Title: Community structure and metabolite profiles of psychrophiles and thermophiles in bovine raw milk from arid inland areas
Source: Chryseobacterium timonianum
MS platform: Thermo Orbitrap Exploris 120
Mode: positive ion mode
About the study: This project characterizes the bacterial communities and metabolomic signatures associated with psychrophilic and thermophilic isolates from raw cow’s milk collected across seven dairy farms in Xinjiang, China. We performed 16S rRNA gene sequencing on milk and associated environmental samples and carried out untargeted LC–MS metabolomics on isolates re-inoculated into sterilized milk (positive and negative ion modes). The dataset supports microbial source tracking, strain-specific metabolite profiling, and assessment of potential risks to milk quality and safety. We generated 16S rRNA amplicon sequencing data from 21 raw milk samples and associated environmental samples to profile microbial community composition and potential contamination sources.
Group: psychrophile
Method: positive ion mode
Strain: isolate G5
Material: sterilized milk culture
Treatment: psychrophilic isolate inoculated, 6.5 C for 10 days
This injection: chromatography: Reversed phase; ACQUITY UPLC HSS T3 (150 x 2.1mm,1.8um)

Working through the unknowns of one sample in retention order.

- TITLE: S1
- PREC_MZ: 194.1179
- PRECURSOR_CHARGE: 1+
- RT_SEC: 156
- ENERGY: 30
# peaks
(45.0337, 4) C2H5O+|(45.0399, 3)|
(58.0653, 31) C3H8N+|(135.0443, 70) C8H7O2+|
(136.0467, 5)|(142.9784, 5)|
(170.9740, 5)|(194.1180, 100) C11H16NO2+ (precursor)
//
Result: [M]+ of C11H16NO2; best candidate, uncertain: (4-carboxyphenyl)methyl-trimethylazanium, C[N+](C)(C)Cc1ccc(C(=O)O)cc1.
Chance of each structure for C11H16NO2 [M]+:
  (4-carboxyphenyl)methyl-trimethylazanium, C[N+](C)(C)Cc1ccc(C(=O)O)cc1: 0.56
  (3-carboxyphenyl)methyl-trimethylazanium, C[N+](C)(C)Cc1cccc(C(=O)O)c1: 0.06
  something else: 0.38

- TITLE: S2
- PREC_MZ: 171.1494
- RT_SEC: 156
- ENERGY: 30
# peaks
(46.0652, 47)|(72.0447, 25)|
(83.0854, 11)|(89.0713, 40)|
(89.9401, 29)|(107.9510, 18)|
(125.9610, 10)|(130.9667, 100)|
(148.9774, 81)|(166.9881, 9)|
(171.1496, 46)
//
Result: Best ion formula, uncertain: C9H19N2O+. Much of the strong signal is not assigned to this ion.

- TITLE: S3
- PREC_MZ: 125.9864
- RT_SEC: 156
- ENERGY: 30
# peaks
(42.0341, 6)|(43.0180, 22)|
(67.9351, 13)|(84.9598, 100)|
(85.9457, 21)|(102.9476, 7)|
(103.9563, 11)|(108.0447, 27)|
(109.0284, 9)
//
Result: Likely inorganic or metal-containing ion.

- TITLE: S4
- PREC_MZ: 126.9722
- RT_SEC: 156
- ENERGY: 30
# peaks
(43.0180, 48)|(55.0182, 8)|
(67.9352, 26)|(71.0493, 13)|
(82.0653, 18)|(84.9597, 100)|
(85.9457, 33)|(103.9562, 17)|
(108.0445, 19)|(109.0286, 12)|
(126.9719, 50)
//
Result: Likely inorganic or metal-containing ion. The spectrum may be mixed.

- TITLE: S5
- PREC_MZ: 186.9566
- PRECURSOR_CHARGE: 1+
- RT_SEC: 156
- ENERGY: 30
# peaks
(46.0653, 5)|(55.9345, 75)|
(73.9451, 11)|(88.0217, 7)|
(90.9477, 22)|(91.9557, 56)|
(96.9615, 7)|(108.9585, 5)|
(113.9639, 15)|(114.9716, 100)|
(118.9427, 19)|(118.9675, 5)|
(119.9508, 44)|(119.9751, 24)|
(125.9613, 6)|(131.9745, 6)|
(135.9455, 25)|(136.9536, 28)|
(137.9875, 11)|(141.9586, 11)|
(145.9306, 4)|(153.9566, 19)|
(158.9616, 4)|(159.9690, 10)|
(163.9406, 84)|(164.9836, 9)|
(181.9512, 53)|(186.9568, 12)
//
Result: Likely inorganic or metal-containing ion.

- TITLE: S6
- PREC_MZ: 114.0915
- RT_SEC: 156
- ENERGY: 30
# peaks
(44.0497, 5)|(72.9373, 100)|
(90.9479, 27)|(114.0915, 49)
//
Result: Best ion formula, uncertain: C6H12NO+. Much of the strong signal is not assigned to this ion. The spectrum may be mixed.

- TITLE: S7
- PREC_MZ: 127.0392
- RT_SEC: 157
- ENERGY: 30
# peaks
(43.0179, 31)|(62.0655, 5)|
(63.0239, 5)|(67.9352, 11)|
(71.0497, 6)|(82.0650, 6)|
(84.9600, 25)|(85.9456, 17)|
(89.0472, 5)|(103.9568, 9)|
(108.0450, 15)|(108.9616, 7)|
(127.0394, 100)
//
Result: The ion is C6H7O3+.

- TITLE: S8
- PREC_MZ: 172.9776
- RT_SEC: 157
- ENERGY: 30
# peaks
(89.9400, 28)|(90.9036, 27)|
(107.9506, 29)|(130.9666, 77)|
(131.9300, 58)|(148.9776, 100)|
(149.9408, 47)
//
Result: Likely inorganic or metal-containing ion. The spectrum may be mixed.

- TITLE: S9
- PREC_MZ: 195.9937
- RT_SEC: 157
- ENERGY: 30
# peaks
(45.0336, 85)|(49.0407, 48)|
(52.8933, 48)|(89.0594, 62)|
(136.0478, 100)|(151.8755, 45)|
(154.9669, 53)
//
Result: Likely inorganic or metal-containing ion. This scan alone may not settle the call.

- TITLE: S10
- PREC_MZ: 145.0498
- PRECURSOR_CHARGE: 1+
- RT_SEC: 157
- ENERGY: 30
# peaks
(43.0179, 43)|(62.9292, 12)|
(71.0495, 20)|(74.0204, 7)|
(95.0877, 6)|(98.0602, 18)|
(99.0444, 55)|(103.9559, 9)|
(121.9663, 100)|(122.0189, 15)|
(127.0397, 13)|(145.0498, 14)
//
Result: The ion is C6H9O4+. Much of the strong signal is not assigned to this ion.

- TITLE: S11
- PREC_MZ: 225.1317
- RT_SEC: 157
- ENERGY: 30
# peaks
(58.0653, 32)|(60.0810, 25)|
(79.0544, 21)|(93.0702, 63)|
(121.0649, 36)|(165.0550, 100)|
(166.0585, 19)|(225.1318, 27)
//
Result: The ion is C12H18NO3+. The selected precursor is its M+1 isotope peak.

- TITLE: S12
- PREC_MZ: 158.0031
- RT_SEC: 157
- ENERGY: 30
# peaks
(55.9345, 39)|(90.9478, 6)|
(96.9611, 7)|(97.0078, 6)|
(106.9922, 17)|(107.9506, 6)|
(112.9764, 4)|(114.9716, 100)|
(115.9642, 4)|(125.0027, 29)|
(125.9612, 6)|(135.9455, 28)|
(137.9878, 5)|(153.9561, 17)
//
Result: Likely inorganic or metal-containing ion.

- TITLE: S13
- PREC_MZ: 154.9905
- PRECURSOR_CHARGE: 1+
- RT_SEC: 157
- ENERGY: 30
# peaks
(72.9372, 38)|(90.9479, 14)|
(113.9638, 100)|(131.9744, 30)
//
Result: Likely inorganic or metal-containing ion.

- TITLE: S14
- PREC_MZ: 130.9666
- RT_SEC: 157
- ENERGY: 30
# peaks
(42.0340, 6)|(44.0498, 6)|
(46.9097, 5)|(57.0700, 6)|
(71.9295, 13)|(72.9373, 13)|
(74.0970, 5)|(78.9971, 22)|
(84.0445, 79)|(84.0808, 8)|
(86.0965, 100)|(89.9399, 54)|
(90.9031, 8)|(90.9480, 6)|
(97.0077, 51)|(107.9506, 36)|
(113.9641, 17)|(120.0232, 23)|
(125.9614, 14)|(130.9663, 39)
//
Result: Formula: undetermined. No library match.

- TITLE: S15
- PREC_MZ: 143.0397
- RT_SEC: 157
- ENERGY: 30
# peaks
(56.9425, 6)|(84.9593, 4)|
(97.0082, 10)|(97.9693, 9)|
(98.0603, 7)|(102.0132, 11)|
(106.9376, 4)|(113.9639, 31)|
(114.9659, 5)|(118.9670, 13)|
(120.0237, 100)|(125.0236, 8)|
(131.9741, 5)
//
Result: Formula: undetermined. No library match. The spectrum may be mixed.

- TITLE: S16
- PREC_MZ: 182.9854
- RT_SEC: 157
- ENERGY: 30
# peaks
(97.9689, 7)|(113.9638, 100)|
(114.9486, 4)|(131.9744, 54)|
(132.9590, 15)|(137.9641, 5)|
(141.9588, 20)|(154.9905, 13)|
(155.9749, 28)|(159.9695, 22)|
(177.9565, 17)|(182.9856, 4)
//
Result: Likely inorganic or metal-containing ion.

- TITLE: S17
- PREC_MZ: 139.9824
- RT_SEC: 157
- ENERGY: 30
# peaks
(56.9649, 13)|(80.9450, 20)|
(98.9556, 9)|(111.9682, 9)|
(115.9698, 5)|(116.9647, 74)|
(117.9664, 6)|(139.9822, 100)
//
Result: Likely inorganic or metal-containing ion.

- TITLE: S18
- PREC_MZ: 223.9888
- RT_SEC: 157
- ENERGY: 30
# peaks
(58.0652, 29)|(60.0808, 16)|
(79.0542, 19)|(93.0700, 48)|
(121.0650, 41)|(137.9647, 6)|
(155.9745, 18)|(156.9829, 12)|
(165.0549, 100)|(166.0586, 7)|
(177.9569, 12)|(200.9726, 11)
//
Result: Formula: undetermined. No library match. The spectrum may be mixed.

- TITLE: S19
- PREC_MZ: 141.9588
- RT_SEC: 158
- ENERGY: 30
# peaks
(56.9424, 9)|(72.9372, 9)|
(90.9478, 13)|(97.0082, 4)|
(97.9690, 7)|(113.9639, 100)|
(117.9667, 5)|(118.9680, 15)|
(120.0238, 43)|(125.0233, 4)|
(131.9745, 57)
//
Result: Likely inorganic or metal-containing ion.
